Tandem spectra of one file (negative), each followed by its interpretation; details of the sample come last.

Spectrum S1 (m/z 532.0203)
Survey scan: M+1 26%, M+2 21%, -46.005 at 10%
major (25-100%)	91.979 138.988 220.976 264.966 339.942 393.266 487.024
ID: Likely inorganic or metal-containing ion. Confidence 0.65. Observed at 1.4 min. Energy setting: 25.

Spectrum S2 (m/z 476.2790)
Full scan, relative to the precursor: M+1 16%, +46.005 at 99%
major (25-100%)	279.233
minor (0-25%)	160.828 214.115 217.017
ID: Likely the lipid LPE 18:2 (C23H44NO7P, [M-H]-). Confidence 0.81. Observed at 1.5 min. Energy setting: 25.
Peak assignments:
279.233: C18H31O2- (loss of C5H12NO5P)

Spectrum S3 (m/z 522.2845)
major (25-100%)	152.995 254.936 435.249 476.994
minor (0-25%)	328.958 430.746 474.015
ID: Best ion formula, uncertain: C24H45NO9P-. Much of the strong signal is not assigned to this ion. The spectrum may be mixed. Observed at 1.4 min. Energy setting: 25.

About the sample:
Acquired on: Thermo Q Exactive Orbitrap
Study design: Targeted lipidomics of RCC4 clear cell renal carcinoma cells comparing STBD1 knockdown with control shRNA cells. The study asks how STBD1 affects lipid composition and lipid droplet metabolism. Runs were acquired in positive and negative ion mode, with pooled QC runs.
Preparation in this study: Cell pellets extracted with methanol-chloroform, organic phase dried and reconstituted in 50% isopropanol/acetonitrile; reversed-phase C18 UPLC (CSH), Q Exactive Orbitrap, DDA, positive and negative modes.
Run type: pooled QC
Method: negative ion mode
Sample metadata: sample source: Renal cancer cells (RCC4) Factor Value[Ion; material: Renal cancer cells (RCC4)
Title: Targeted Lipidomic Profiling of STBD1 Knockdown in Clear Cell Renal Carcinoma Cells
